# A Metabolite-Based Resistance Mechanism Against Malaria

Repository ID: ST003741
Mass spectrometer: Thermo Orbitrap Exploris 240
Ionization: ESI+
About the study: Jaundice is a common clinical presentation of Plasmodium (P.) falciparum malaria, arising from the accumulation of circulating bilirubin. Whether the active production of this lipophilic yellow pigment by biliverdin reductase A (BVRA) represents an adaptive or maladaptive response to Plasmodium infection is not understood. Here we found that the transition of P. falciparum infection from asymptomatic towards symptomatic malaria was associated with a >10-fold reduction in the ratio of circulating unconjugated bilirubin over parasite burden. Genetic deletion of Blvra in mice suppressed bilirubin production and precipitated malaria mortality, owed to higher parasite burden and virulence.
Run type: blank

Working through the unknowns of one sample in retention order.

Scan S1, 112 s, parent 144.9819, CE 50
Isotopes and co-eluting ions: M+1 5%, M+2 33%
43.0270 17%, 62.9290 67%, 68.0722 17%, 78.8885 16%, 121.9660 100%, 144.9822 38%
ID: Likely inorganic or metal-containing ion.

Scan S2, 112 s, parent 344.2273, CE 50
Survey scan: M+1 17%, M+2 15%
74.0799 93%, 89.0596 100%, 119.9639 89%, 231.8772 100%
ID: Tentatively heptaethylene glycol, OCCOCCOCCOCCOCCOCCOCCO or a related isomer (C14H30O8, [M+NH4]+). Much of the strong signal is not assigned to this ion.

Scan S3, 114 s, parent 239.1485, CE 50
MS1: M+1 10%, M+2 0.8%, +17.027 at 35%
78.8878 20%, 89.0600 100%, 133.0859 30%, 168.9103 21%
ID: C10H23O6+; most likely C10H22O6 as [M+H]+. No structure assigned.
Possible structures for C10H22O6 [M+H]+ (probability): pentaethylene glycol, OCCOCCOCCOCCOCCO, p=0.37 | something else, p=0.63
Fragment ions: 133.0859 C6H13O3+ | 89.0600 C4H9O2+

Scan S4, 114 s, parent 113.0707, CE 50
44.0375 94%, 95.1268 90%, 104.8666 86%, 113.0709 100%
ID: Ion formula probably C5H9N2O+. A better scan would help confirm this. The spectrum may be mixed.

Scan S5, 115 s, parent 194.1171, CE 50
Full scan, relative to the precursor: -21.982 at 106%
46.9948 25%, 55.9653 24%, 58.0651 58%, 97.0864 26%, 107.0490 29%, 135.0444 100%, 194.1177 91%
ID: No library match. No confident formula. Mass differences fit C3H9N to 135.0444.

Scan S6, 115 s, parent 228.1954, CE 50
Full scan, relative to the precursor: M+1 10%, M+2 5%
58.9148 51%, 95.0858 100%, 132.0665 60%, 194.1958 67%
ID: Ion formula C13H26NO2+; adduct and structure open.

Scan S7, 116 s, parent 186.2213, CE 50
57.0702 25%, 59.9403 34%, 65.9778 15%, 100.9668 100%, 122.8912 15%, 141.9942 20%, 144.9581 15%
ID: Ion formula probably C12H28N+. Much of the strong signal is not assigned to this ion. The spectrum may be mixed.

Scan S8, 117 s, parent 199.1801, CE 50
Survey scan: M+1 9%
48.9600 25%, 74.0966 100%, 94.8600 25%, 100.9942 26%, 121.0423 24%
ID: C11H23N2O+; most likely C11H22N2O as [M+H]+. No structure assigned. Likely class: Organic carbonic acids and derivatives. A better scan would help confirm this.
Possible structures for C11H22N2O [M+H]+ (probability): 3-cyclohexyl-1,1-diethylurea, CCN(CC)C(=O)NC1CCCCC1, p=0.36 | something else, p=0.64
Fragment ions: 74.0966 C4H12N+

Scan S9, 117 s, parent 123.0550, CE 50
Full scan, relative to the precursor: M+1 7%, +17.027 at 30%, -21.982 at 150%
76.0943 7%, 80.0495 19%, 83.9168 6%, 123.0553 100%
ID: C6H7N2O+; most likely C6H6N2O as [M+H]+. No structure assigned.
Possible structures for C6H6N2O [M+H]+ (probability): Nicotinamide, NC(=O)c1cccnc1, p=0.32 | Isonicotinamide, NC(=O)c1ccncc1, p=0.07 | 4H-pyrrolo[1,2-e][1,2,5]oxadiazine, C1=NOc2cccn2C1, p=0.05 | something else, p=0.56
Fragment ions: 123.0553 precursor | 80.0495 C5H6N+ loss of HNCO

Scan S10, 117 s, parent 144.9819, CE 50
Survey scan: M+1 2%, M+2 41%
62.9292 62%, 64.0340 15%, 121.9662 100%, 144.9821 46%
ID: Likely inorganic or metal-containing ion. A better scan would help confirm this.

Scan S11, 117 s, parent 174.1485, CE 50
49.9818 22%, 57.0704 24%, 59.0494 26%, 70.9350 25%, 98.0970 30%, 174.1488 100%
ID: Ion formula C9H20NO2+; adduct and structure open. The spectrum may be mixed.
Possible structures for C9H21NO3 [M+H-H2O]+ (probability): Triisopropanolamine, CC(O)CN(CC(C)O)CC(C)O, p=0.26 | something else, p=0.74
Fragment ions: 174.1488 precursor | 98.0970 C6H12N+ loss of C3H8O2 | 59.0494 C3H7O+ | 57.0704 C4H9+

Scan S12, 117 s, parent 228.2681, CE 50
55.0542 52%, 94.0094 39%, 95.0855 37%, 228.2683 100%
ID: Ion formula probably C15H34N+. The spectrum may be mixed.

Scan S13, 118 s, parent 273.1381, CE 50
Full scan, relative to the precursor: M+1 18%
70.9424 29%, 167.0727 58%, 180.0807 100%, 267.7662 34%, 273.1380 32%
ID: Ion formula probably C19H17N2+.
Possible structures for C19H16N2 [M+H]+ (probability): N,N'-diphenylbenzenecarboximidamide, c1ccc(N=C(Nc2ccccc2)c2ccccc2)cc1, p=0.14 | something else, p=0.86
Fragment ions: 273.1380 precursor | 180.0807 C13H10N+ loss of C6H7N | 167.0727 C12H9N+•

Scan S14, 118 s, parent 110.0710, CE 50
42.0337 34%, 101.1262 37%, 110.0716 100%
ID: Ion formula C5H8N3+; adduct and structure open. A better scan would help confirm this.

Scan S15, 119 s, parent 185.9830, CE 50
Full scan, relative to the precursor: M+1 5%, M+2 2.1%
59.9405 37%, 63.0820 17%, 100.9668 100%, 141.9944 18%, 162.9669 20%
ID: Likely inorganic or metal-containing ion.
